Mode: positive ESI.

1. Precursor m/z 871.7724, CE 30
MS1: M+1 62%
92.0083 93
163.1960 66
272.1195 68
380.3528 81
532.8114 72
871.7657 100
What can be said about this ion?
Best ion formula, uncertain: C54H104NaO6+. This scan alone may not settle the call. It comes off at 1649 s.

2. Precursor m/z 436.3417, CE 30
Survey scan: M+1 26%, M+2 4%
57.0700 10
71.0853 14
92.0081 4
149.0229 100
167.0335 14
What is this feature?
C26H46NO4+; most likely C26H42O4 as [M+NH4]+. No structure assigned. It comes off at 1650 s.
Structure candidates for C26H42O4 [M+NH4]+, most likely first: Dinonyl phthalate, CCCCCCCCCOC(=O)c1ccccc1C(=O)OCCCCCCCCC (0.11); Octyl decyl phthalate, CCCCCCCCCCOC(=O)c1ccccc1C(=O)OCCCCCCCC (0.05); 1-O-heptyl 2-O-undecyl benzene-1,2-dicarboxylate, CCCCCCCCCCCOC(=O)c1ccccc1C(=O)OCCCCCCC (0.04); bis(2-ethylheptyl) benzene-1,2-dicarboxylate, CCCCCC(CC)COC(=O)c1ccccc1C(=O)OCC(CC)CCCCC (0.03); none of these (0.77)
Assigned peaks: 57.0700 C4H9+; 71.0853 C5H11+; 149.0229 C8H5O3+; 167.0335 C8H7O4+

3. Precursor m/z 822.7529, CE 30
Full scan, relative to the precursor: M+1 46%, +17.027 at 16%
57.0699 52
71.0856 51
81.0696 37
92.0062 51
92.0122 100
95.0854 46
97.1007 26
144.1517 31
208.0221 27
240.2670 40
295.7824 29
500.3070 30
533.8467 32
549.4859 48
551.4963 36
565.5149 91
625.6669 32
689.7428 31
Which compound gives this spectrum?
Ion formula C51H100NO6+; adduct and structure open. It comes off at 1650 s.

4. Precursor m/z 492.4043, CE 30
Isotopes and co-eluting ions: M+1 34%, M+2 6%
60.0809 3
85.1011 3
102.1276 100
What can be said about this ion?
Best ion formula, uncertain: C30H54NO4+. It comes off at 1651 s.

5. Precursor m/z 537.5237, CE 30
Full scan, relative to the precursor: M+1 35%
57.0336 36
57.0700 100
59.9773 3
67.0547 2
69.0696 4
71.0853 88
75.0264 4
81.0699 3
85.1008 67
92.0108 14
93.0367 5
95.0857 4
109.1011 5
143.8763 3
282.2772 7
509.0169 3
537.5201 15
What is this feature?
Best ion formula, uncertain: C35H69O3+. It comes off at 1651 s.
Assigned peaks: 57.0336 C3H5O+; 57.0700 C4H9+; 69.0696 C5H9+; 71.0853 C5H11+; 85.1008 C6H13+; 109.1011 C8H13+; 537.5201 C35H69O3+ precursor

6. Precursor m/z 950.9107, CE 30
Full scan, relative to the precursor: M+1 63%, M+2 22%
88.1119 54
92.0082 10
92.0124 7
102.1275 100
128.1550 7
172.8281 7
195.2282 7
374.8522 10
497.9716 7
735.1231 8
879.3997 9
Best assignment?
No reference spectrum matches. Formula: undetermined. By mass alone: 102.1275 C6H16N+, 88.1119 C5H14N+. It comes off at 1651 s.

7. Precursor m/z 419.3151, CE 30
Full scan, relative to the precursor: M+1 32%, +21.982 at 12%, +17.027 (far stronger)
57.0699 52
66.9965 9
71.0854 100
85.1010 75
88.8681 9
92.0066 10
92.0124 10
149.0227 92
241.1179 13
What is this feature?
C26H43O4+; most likely C26H42O4 as [M+H]+. No structure assigned. Likely class: Benzene and substituted derivatives. It comes off at 1651 s.
Structure candidates for C26H42O4 [M+H]+, most likely first: Diisononyl phthalate, CC(C)CCCCCCOC(=O)c1ccccc1C(=O)OCCCCCCC(C)C (0.30); Bis(3,5,5-trimethylhexyl) phthalate, CC(CCOC(=O)c1ccccc1C(=O)OCCC(C)CC(C)(C)C)CC(C)(C)C (0.05); bis(2,4-dimethylheptyl) benzene-1,2-dicarboxylate, CCCC(C)CC(C)COC(=O)c1ccccc1C(=O)OCC(C)CC(C)CCC (0.03); none of these (0.62)
Assigned peaks: 57.0699 C4H9+; 71.0854 C5H11+; 85.1010 C6H13+; 149.0227 C8H5O3+

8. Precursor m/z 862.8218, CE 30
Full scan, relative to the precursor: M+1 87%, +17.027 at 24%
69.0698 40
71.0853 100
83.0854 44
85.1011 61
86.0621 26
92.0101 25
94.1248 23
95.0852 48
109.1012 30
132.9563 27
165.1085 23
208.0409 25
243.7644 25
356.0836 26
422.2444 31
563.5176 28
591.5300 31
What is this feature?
C55H108NO5+; most likely C55H104O5 as [M+NH4]+. No structure assigned. It comes off at 1652 s.
Assigned peaks: 69.0698 C5H9+; 71.0853 C5H11+; 83.0854 C6H11+; 85.1011 C6H13+; 95.0852 C7H11+; 109.1012 C8H13+

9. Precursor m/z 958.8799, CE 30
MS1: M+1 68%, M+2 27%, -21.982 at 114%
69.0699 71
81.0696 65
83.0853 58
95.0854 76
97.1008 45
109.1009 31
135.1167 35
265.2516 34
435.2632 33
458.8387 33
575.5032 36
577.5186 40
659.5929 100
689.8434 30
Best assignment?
Ion formula C61H116NO6+; adduct and structure open. Likely class: Glycerolipids. It comes off at 1653 s.
Assigned peaks: 69.0699 C5H9+; 81.0696 C6H9+; 83.0853 C6H11+; 95.0854 C7H11+; 97.1008 C7H13+; 109.1009 C8H13+; 135.1167 C10H15+; 265.2516 C18H33O+; 575.5032 C37H67O4+; 577.5186 C37H69O4+

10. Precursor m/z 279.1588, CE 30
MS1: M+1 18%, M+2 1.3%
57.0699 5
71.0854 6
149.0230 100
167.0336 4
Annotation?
[M+H]+ of C16H22O4; best candidate, uncertain: MEHP, CCCCC(CC)COC(=O)c1ccccc1C(=O)O. It comes off at 1654 s.
Structure candidates for C16H22O4 [M+H]+, most likely first: MEHP, CCCCC(CC)COC(=O)c1ccccc1C(=O)O (0.67); Octyl hydrogen phthalate, CCCCCCCCOC(=O)c1ccccc1C(=O)O (0.04); none of these (0.29)
Assigned peaks: 57.0699 C4H9+; 71.0854 C5H11+; 149.0230 C8H5O3+; 167.0336 C8H7O4+

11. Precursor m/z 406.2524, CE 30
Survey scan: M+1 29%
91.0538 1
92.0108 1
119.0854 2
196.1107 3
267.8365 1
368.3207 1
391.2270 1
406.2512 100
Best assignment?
[M+H]+ of C30H31N; best candidate, uncertain: diAMS, CC(C)(c1ccccc1)c1ccc(Nc2ccc(C(C)(C)c3ccccc3)cc2)cc1. It comes off at 1654 s.
Structure candidates for C30H31N [M+H]+, most likely first: diAMS, CC(C)(c1ccccc1)c1ccc(Nc2ccc(C(C)(C)c3ccccc3)cc2)cc1 (0.68); none of these (0.32)
Assigned peaks: 91.0538 C7H7+; 119.0854 C9H11+; 196.1107 C14H14N+; 406.2512 C30H32N+ precursor

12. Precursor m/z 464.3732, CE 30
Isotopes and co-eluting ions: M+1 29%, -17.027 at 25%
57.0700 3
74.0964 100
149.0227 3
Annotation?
Best ion formula, uncertain: C28H50NO4+. It comes off at 1655 s.
Assigned peaks: 74.0964 C4H12N+

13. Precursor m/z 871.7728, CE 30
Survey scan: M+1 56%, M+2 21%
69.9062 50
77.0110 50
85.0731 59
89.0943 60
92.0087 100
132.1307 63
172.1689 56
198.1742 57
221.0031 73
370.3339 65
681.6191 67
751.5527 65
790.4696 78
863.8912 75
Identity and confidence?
Best ion formula, uncertain: C54H104NaO6+. This scan alone may not settle the call. Some main peaks are unassigned, so the spectrum may be mixed. It comes off at 1656 s.

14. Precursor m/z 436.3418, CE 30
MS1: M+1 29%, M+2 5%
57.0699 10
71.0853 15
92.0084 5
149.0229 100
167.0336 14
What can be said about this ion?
C26H46NO4+; most likely C26H42O4 as [M+NH4]+. No structure assigned. Likely class: Benzene and substituted derivatives. It comes off at 1657 s.
Structure candidates for C26H42O4 [M+NH4]+, most likely first: Dinonyl phthalate, CCCCCCCCCOC(=O)c1ccccc1C(=O)OCCCCCCCCC (0.11); Octyl decyl phthalate, CCCCCCCCCCOC(=O)c1ccccc1C(=O)OCCCCCCCC (0.05); 1-O-heptyl 2-O-undecyl benzene-1,2-dicarboxylate, CCCCCCCCCCCOC(=O)c1ccccc1C(=O)OCCCCCCC (0.04); bis(2-ethylheptyl) benzene-1,2-dicarboxylate, CCCCCC(CC)COC(=O)c1ccccc1C(=O)OCC(CC)CCCCC (0.03); none of these (0.77)
Assigned peaks: 57.0699 C4H9+; 71.0853 C5H11+; 149.0229 C8H5O3+; 167.0336 C8H7O4+

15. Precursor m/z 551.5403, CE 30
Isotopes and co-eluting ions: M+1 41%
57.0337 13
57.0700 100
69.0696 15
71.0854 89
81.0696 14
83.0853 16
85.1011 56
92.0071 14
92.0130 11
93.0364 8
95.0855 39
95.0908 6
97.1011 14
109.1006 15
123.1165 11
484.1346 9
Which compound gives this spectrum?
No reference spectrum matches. Candidate ion formulas, none certain: C36H71O3+, score 0.63. The first would be C36H70O3 as [M+H]+. Assuming C36H71O3+: fragments: 123.1165 C9H15+, 109.1006 C8H13+, 97.1011 C7H13+, 95.0855 C7H11+, 85.1011 C6H13+, 83.0853 C6H11+, 81.0696 C6H9+, 71.0854 C5H11+, 69.0696 C5H9+, 57.0700 C4H9+, 57.0337 C3H5O+. It comes off at 1657 s.

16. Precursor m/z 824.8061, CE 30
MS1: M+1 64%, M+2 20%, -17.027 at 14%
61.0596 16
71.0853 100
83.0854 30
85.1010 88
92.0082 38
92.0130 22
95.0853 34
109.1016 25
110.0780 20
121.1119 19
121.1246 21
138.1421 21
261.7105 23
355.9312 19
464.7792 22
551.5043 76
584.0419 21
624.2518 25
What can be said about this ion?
Best ion formula, uncertain: C52H106NO5+. It comes off at 1658 s.

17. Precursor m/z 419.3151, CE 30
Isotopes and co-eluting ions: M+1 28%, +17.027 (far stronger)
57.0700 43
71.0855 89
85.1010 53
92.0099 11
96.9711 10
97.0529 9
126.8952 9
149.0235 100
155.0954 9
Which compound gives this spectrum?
C26H43O4+; most likely C26H42O4 as [M+H]+. No structure assigned. It comes off at 1659 s.
Structure candidates for C26H42O4 [M+H]+, most likely first: Diisononyl phthalate, CC(C)CCCCCCOC(=O)c1ccccc1C(=O)OCCCCCCC(C)C (0.30); Bis(3,5,5-trimethylhexyl) phthalate, CC(CCOC(=O)c1ccccc1C(=O)OCCC(C)CC(C)(C)C)CC(C)(C)C (0.05); bis(2,4-dimethylheptyl) benzene-1,2-dicarboxylate, CCCC(C)CC(C)COC(=O)c1ccccc1C(=O)OCC(C)CC(C)CCC (0.03); none of these (0.62)
Assigned peaks: 57.0700 C4H9+; 71.0855 C5H11+; 85.1010 C6H13+; 149.0235 C8H5O3+

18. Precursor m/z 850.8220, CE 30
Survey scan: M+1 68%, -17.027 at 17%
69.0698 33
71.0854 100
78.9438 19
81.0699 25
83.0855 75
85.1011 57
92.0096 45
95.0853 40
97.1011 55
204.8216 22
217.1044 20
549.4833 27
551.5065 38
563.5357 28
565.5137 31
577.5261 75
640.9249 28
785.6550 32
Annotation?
Best ion formula, uncertain: C54H108NO5+. It comes off at 1659 s.
Assigned peaks: 69.0698 C5H9+; 71.0854 C5H11+; 81.0699 C6H9+; 83.0855 C6H11+; 85.1011 C6H13+; 95.0853 C7H11+; 97.1011 C7H13+

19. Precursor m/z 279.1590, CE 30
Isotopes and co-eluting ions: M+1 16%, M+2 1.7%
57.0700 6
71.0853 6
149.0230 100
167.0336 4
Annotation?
[M+H]+ of C16H22O4; best candidate, uncertain: MEHP, CCCCC(CC)COC(=O)c1ccccc1C(=O)O. Likely class: Benzene and substituted derivatives. It comes off at 1660 s.
Structure candidates for C16H22O4 [M+H]+, most likely first: MEHP, CCCCC(CC)COC(=O)c1ccccc1C(=O)O (0.66); Octyl hydrogen phthalate, CCCCCCCCOC(=O)c1ccccc1C(=O)O (0.04); none of these (0.30)
Assigned peaks: 57.0700 C4H9+; 71.0853 C5H11+; 149.0230 C8H5O3+

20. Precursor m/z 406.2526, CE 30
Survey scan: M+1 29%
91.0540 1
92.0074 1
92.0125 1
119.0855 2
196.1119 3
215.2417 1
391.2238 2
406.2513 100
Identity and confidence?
[M+H]+ of C30H31N; best candidate, uncertain: diAMS, CC(C)(c1ccccc1)c1ccc(Nc2ccc(C(C)(C)c3ccccc3)cc2)cc1. It comes off at 1661 s.
Structure candidates for C30H31N [M+H]+, most likely first: diAMS, CC(C)(c1ccccc1)c1ccc(Nc2ccc(C(C)(C)c3ccccc3)cc2)cc1 (0.68); none of these (0.32)
Assigned peaks: 91.0540 C7H7+; 119.0855 C9H11+; 196.1119 C14H14N+; 406.2513 C30H32N+ precursor

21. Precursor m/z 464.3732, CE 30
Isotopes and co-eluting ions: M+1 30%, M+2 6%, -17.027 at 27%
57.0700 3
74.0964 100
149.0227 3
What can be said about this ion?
Best ion formula, uncertain: C28H50NO4+. It comes off at 1662 s.
Assigned peaks: 74.0964 C4H12N+

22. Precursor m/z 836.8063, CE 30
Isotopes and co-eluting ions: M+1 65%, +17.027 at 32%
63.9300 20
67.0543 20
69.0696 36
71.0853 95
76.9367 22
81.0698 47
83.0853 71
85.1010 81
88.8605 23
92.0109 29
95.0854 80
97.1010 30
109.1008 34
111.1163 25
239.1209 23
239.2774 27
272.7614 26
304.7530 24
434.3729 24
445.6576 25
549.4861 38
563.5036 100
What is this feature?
Best ion formula, uncertain: C53H106NO5+. It comes off at 1662 s.
Assigned peaks: 67.0543 C5H7+; 69.0696 C5H9+; 71.0853 C5H11+; 81.0698 C6H9+; 83.0853 C6H11+; 85.1010 C6H13+; 95.0854 C7H11+; 97.1010 C7H13+; 109.1008 C8H13+; 111.1163 C8H15+

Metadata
Organism or sample type: Mus musculus
Instrument: Thermo Q Exactive Orbitrap
Sample metadata: time: 96 h; material: differentiated adipocytes (cultured cells); genotype: wild type; dose: 100 uM; strain: 3T3-L1; treatment: branched-chain fatty acid mix (iso-FA 16:0, iso-FA 17:0, anteiso-FA 17:0)
Project: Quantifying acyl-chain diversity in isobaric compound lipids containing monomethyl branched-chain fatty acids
